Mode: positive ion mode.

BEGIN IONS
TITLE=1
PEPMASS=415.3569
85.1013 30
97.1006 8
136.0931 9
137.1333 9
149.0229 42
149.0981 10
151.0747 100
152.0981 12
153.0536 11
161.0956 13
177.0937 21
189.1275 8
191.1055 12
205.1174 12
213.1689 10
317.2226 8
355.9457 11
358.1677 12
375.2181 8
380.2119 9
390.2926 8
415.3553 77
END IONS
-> Best ion formula, uncertain: C28H47O2+. This scan alone may not settle the call. Estimated probability 0.68. tR 12.1 min.
Peak assignments: 85.1013 C6H13+; 97.1006 C7H13+; 151.0747 C9H11O2+; 161.0956 C11H13O+; 189.1275 C13H17O+; 191.1055 C12H15O2+; 415.3553 C28H47O2+ (precursor)
Chance of each structure for C28H46O2 [M+H]+: CC(=CCCC1(C)CCc2cc(O)c(C)c(C)c2O1)CCCC(C)CCCC(C)C: 5%; CC(C)=CCCC(C)CCCC(C)CCCC1(C)CCc2cc(O)c(C)c(C)c2O1: 5%; CC(=CCCC(C)CCCC1(C)CCc2cc(O)c(C)c(C)c2O1)CCCC(C)C: 4%; CC(=CCCC1(C)CCc2c(C)c(O)cc(C)c2O1)CCCC(C)CCCC(C)C: 4%; CC(=CCCC(C)CCCC1(C)CCc2c(C)c(O)cc(C)c2O1)CCCC(C)C: 4%; none of these: 78%

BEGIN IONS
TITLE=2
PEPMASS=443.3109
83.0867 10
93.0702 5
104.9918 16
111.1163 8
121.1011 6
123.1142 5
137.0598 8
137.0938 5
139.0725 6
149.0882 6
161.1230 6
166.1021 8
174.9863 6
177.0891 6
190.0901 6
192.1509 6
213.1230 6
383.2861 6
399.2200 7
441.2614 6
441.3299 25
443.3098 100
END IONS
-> Fragments with one fitting formula: 137.0598 C8H9O2+, 121.1011 C9H13+, 111.1163 C8H15+. tR 12.3 min.

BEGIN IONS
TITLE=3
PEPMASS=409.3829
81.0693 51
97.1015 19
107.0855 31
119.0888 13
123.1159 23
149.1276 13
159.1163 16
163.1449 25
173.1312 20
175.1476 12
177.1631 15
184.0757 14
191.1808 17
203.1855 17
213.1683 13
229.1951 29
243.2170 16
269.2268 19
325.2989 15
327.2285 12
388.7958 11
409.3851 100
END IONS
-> Formula candidates: C30H49+ 0.33. Fragments with one fitting formula: 173.1312 C13H17+, 159.1163 C12H15+, 149.1276 C6H17N2O2+, 123.1159 C9H15+, 107.0855 C8H11+, 81.0693 C6H9+. tR 12.5 min.

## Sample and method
Organism: Mus musculus
Mass spectrometer: maXis
Treatment: saline control
Material: feces
Project: CalTech murine model autism study
